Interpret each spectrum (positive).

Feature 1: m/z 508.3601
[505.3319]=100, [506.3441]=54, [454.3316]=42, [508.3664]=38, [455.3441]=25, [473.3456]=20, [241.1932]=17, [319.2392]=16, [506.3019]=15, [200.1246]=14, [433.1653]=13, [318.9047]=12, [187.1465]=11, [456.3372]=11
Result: No confident match or formula. Elutes at 259 s.

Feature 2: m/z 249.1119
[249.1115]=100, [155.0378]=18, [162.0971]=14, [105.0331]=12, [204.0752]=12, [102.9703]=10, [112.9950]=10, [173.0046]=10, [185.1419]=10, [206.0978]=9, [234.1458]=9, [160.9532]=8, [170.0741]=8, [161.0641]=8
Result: Ion formula probably C14H17O4+. This scan alone may not settle the call. Elutes at 192 s.

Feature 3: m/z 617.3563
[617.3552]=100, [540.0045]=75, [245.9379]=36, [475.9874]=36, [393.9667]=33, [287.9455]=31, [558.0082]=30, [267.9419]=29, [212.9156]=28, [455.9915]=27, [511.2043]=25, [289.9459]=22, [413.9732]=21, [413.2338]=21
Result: The ion is C35H50N2NaO6+. This ion alone may not settle the call. Much of the strong signal is not assigned to this ion. Elutes at 290 s.

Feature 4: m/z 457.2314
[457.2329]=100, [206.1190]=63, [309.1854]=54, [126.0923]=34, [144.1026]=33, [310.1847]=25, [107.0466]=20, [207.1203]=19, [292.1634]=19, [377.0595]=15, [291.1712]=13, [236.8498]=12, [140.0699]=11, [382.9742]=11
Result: Low-mass fragments fit 144.1026 C7H14NO2+. Elutes at 185 s.

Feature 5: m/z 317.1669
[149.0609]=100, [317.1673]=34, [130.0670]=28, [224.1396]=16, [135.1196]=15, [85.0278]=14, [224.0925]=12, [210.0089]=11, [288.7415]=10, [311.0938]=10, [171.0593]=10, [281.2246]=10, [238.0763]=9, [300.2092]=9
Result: Low-mass fragments fit 85.0278 C4H5O2+. Elutes at 290 s.

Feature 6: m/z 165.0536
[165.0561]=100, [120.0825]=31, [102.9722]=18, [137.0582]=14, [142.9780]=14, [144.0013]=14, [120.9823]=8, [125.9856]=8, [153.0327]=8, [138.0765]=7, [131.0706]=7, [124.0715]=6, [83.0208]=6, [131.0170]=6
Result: Losses from the precursor: CO to 137.0582. Elutes at 67 s.

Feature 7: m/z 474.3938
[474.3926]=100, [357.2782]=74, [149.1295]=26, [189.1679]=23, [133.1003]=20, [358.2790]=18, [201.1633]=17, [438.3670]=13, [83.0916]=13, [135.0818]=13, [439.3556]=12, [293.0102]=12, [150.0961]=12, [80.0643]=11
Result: Ion formula probably C30H52NO3+. Elutes at 270 s.

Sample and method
Organism or sample type: Homo sapiens
MS platform: impact
Sample: method: C18 reverse phase, ESI positive, Maxis Impact HD; extract: ethanol-water (9:1); material: feces; clinical group: healthy; time: day 6
Title: Malawi Legume Study
